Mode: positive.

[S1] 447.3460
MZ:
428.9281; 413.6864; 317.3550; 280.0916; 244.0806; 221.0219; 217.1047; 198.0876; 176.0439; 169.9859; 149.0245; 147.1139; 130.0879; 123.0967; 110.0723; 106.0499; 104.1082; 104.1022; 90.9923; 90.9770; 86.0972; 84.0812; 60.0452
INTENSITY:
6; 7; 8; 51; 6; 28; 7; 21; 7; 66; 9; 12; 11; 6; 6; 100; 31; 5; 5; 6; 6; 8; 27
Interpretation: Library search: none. No formula scored well. Low-mass fragments fit 106.0499 C3H8NO3+, 86.0972 C5H12N+, 84.0812 C5H10N+, 60.0452 C2H6NO+. Observed at 17 s.

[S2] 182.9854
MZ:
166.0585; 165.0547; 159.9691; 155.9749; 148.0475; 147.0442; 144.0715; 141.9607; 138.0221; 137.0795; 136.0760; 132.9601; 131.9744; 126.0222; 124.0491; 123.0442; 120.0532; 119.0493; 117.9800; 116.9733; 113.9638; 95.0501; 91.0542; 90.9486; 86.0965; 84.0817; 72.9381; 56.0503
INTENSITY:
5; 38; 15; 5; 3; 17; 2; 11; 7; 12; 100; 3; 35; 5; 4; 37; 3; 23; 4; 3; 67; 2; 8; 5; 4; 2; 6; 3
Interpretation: Likely iron adduct ion: FeC5H7N2O2+. (p = 0.77). Observed at 17 s.

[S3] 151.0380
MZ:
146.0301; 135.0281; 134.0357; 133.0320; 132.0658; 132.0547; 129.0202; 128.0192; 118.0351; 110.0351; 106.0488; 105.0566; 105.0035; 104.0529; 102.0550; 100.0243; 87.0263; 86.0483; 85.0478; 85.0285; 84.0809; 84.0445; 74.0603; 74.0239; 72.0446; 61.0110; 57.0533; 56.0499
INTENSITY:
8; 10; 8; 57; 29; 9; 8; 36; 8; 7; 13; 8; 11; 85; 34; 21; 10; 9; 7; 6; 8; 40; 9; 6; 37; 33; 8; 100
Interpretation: Tentative composition C8H7O3+. This scan alone may not settle the call. Some main peaks are unassigned, so the spectrum may be mixed. Observed at 17 s.

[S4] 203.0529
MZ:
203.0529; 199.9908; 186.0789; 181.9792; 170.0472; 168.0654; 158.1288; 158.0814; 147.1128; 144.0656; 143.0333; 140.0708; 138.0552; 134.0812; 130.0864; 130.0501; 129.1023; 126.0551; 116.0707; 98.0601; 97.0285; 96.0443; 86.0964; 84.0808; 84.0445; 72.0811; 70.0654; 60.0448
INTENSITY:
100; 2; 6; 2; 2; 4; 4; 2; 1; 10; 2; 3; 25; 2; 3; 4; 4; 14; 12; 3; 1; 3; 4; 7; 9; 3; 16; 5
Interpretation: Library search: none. No formula scored well. Low-mass fragments fit 130.0501 C5H8NO3+, 84.0445 C4H6NO+, 60.0448 C2H6NO+. Possible markers: 84.0445 (glutamate or glutamine fragment). Observed at 18 s.

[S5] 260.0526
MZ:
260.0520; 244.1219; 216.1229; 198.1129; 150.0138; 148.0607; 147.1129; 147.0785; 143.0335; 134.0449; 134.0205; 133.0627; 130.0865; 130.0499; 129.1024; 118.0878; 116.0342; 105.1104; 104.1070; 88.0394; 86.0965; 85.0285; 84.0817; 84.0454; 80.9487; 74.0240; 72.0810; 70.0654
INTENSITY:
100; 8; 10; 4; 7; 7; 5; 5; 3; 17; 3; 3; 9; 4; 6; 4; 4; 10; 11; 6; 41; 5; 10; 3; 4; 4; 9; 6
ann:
C8H15KNO6+ precursor; -; -; -; -; C5H10NO4+ (C3H5KO2 lost); -; -; C6H7O4+ (C2H8KNO2 lost); C4H8NO4+ (C4H7KO2 lost); -; -; C6H12NO2+ (C2H3KO4 lost); C5H8NO3+ (C3H7KO3 lost); -; -; C4H6NO3+ (C4H9KO3 lost); -; C5H14NO+ (C3HKO5 lost); C3H6NO2+ (C5H9KO4 lost); C5H12N+ (C3H3KO6 lost); C4H5O2+ (C4H10KNO4 lost); C5H10N+ (C3H5KO6 lost); C4H6NO+ (C4H9KO5 lost); -; C2H4NO2+ (C6H11KO4 lost); C4H10N+ (C4H5KO6 lost); C4H8N+ (C4H7KO6 lost)
Interpretation: Likely formula C8H15NO6 ([M+K]+, ion C8H15KNO6+). Another ion of the same compound would help confirm this. (p = 0.72). Observed at 19 s.

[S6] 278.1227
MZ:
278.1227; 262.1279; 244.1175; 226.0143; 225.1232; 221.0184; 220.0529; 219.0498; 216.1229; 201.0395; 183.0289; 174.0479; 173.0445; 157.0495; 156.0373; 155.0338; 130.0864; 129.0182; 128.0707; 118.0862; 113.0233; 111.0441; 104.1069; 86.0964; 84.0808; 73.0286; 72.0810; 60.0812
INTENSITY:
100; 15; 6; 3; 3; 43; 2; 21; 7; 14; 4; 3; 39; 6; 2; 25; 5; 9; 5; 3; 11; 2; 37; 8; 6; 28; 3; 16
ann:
C11H20NO7+ precursor; -; -; -; -; -; -; C8H11O7+ (C3H9N lost); C10H18NO4+ (CH2O3 lost); C8H9O6+ (C3H11NO lost); C8H7O5+ (C3H13NO2 lost); -; C7H9O5+ (C4H11NO2 lost); C7H9O4+ (C4H11NO3 lost); -; -; C6H12NO2+ (C5H8O5 lost); C5H5O4+ (C6H15NO3 lost); C6H10NO2+ (C5H10O5 lost); C5H12NO2+ (C6H8O5 lost); C5H5O3+ (C6H15NO4 lost); C6H7O2+ (C5H13NO5 lost); C5H14NO+ (C6H6O6 lost); C5H12N+ (C6H8O7 lost); C5H10N+ (C6H10O7 lost); C3H5O2+; C4H10N+; C3H10N+
Interpretation: Tentative composition C11H20NO7+. (p = 0.88). Observed at 19 s.
Ranked candidates for C11H20NO7 [M]+: C[N+](C)(C)CCOC(=O)CC(O)(CC(=O)O)C(=O)O 30%; C[N+](C)(C)CCOC(=O)C(O)(CC(=O)O)CC(=O)O 11%; C[N+](C)(C)CCOC(=O)CC(C(=O)O)C(O)C(=O)O 11%; C[N+](C)(C)CCOC(=O)C(O)C(CC(=O)O)C(=O)O 7%; none of these 41%

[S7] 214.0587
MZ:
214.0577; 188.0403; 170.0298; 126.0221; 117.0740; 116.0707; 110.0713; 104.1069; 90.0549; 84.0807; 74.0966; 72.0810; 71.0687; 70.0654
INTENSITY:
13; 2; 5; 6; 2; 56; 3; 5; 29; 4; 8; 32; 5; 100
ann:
C6H13KN3O3+ precursor; -; -; -; -; C5H10NO2+ (CH3KN2O lost); -; -; C3H8NO2+ (C3H5KN2O lost); C5H10N+ (CH3KN2O3 lost); C4H12N+ (C2HKN2O3 lost); C4H10N+ (C2H3KN2O3 lost); -; C4H8N+ (C2H5KN2O3 lost)
Interpretation: [M+K]+ of C6H13N3O3, probably Citrulline, NC(=O)NCCCC(N)C(=O)O. Class: Carboxylic acids and derivatives. (p = 0.84). Observed at 19 s.
Ranked candidates for C6H13N3O3 [M+K]+: Citrulline, NC(=O)NCCCC(N)C(=O)O 84%; none of these 16%

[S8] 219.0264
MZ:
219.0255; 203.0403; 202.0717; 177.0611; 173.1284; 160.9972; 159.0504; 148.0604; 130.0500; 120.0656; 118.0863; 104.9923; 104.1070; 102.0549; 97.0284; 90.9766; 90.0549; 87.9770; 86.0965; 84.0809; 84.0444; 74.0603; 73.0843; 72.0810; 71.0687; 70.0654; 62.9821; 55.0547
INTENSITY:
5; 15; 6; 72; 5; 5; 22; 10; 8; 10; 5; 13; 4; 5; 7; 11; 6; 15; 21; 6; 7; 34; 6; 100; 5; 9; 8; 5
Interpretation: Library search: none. No formula scored well. Low-mass fragments fit 130.0500 C5H8NO3+, 90.0549 C3H8NO2+, 84.0444 C4H6NO+, 74.0603 C3H8NO+, 70.0654 C4H8N+. Observed at 20 s.

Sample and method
Organism: Mus musculus
Acquired on: Q-Exactive
Preparation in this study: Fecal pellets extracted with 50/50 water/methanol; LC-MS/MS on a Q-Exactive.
Medium: high-fat diet
Cage: 1
Genotype: LDLR knockout
Dose: 8 weeks
Time: collection 7
Setting: In chamber
Material: feces
Latitude and longitude as deposited: 32.84 N, 117.26 W
Extract: 50/50 water/methanol
Treatment: intermittent hypoxia (IHH)
Project: Mouse Fecal Metabolites
